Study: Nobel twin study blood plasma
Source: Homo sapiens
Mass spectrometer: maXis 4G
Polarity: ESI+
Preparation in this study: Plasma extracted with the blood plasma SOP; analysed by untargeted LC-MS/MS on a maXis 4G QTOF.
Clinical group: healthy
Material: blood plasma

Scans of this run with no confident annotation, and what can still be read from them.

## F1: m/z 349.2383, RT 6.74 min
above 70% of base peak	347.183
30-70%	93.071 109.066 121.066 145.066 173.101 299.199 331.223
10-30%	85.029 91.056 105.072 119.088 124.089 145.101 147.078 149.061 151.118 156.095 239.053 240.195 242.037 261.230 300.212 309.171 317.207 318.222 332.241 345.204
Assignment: Fragments with one fitting formula: 121.066 C8H9O+, 109.066 C7H9O+, 93.071 C7H9+, 85.029 C4H5O2+. No confident formula. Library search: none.

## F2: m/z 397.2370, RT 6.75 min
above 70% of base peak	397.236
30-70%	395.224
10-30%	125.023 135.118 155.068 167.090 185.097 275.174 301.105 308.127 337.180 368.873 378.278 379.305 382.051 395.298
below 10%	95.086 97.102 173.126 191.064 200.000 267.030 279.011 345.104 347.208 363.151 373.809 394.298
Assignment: Tentative composition C23H34NaO4+. A better scan would help confirm this.

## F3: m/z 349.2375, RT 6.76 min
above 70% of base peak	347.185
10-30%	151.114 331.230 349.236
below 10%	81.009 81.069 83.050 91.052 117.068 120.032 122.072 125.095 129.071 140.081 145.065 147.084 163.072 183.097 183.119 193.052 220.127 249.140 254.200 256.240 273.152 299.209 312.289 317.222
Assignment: Tentative composition C21H33O4+. Much of the strong signal is not assigned to this ion.

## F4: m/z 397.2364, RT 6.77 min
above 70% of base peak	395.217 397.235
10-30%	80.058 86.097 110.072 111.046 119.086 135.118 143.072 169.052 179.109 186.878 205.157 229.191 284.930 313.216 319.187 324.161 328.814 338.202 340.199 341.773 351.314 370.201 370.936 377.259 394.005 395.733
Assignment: Fragments with one fitting formula: 135.118 C10H15+, 119.086 C9H11+, 86.097 C5H12N+. No confident formula. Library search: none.

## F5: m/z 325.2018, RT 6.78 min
above 70% of base peak	209.118 [C12H17O3+]
30-70%	237.111 269.141 [C14H21O5+] 293.178 325.203 [C18H29O5+ precursor]
10-30%	111.045 [C6H7O2+]
below 10%	80.950 83.050 [C5H7O+] 115.959 125.023 [C6H5O3+] 163.114 165.094 181.051 [C9H9O4+] 181.126 191.106 194.091 195.117 [C15H15+] 205.073 210.124 227.092 251.131 273.197 289.180 [C18H25O3+] 290.184 302.030 304.671 323.160 323.205
Assignment: Tentative composition C18H29O5+. A better scan would help confirm this. Estimated probability 0.76.

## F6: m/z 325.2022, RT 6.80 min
above 70% of base peak	209.118 [C12H17O3+] 237.113 [C13H17O4+] 269.140 [C14H21O5+]
30-70%	325.201 [C18H29O5+ precursor]
10-30%	153.054 191.105 210.121 293.177 [C17H25O4+]
below 10%	81.070 111.045 [C6H7O2+] 115.020 115.039 [C5H7O3+] 136.078 137.097 [C9H13O+] 141.095 149.099 163.037 181.049 181.125 182.060 184.074 219.105 222.121 233.009 238.117 255.239 270.147 294.186
Assignment: Ion C18H29O5+, likely [M+H]+ of C18H28O5; structure open. Estimated probability 0.80.

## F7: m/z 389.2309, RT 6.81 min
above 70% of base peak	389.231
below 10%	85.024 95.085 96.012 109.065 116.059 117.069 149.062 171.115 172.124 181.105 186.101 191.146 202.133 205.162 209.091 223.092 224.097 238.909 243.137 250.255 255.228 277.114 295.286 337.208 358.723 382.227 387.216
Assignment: Tentative composition C21H34NaO5+.

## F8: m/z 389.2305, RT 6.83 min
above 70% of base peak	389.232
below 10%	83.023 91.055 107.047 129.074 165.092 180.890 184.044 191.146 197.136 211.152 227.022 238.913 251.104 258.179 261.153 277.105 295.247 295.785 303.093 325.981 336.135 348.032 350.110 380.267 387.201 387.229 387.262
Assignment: Tentative composition C21H34NaO5+. A better scan would help confirm this.

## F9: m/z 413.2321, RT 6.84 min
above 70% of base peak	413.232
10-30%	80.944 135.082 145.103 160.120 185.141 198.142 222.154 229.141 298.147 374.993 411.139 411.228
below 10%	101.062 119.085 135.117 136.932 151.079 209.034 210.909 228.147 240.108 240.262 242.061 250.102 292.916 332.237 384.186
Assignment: Tentative composition C23H34NaO5+. A better scan would help confirm this.

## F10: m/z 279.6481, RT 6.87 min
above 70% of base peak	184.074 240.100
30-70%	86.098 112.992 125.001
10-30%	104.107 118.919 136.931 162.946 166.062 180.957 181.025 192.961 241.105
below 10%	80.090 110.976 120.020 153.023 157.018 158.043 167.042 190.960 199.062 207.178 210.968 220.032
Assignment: No confident formula. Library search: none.

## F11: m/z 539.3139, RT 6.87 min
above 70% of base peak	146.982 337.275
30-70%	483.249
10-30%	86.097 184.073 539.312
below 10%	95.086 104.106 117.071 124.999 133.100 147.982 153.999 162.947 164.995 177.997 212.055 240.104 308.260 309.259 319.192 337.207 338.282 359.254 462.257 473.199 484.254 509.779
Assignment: Fragments with one fitting formula: 95.086 C7H11+, 86.097 C5H12N+. No confident formula. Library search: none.

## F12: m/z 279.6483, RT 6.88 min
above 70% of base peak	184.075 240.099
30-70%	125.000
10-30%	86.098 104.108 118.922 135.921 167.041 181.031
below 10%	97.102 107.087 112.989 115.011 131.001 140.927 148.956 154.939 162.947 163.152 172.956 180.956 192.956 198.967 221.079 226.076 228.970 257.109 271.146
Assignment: No confident formula. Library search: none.

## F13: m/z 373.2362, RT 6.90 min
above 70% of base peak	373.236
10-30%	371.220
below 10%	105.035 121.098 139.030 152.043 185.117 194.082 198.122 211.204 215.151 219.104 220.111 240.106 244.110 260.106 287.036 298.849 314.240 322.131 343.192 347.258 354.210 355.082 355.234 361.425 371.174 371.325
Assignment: Tentative composition C21H34NaO4+.

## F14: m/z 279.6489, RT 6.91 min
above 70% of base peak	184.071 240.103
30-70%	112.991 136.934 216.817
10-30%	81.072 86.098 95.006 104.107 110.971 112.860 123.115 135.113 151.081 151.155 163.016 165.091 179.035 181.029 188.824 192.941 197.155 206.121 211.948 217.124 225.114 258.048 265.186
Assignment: No confident formula. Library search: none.

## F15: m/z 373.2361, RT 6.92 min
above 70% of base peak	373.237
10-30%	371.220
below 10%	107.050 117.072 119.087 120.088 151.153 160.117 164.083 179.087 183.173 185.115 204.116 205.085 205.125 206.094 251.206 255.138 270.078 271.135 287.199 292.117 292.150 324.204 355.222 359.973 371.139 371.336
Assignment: Ion C21H34NaO4+, likely [M+Na]+ of C21H34O4; structure open.

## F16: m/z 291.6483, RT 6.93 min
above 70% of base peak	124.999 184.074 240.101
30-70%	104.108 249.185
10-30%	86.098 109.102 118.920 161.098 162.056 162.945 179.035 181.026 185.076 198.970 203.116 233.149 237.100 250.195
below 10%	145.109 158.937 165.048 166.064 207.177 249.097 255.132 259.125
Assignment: Fragments with one fitting formula: 86.098 C5H12N+. No confident formula. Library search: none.

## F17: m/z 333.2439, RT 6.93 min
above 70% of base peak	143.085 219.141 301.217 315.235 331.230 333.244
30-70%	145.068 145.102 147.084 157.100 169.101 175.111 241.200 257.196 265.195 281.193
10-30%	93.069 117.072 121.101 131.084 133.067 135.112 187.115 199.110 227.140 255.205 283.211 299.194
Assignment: Tentative composition C21H33O3+. Much of the strong signal is not assigned to this ion.

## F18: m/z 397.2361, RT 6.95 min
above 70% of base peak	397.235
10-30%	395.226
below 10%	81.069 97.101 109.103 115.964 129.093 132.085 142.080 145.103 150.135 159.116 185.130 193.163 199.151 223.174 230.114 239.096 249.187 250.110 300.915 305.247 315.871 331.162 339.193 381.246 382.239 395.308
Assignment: Fragments with one fitting formula: 109.103 C8H13+, 97.101 C7H13+. No confident formula. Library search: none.

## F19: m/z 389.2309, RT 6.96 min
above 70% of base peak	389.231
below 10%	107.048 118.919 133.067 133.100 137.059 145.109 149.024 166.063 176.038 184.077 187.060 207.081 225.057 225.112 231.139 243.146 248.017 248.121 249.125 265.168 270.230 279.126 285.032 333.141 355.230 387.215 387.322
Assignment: Tentative composition C21H34NaO5+. A better scan would help confirm this.
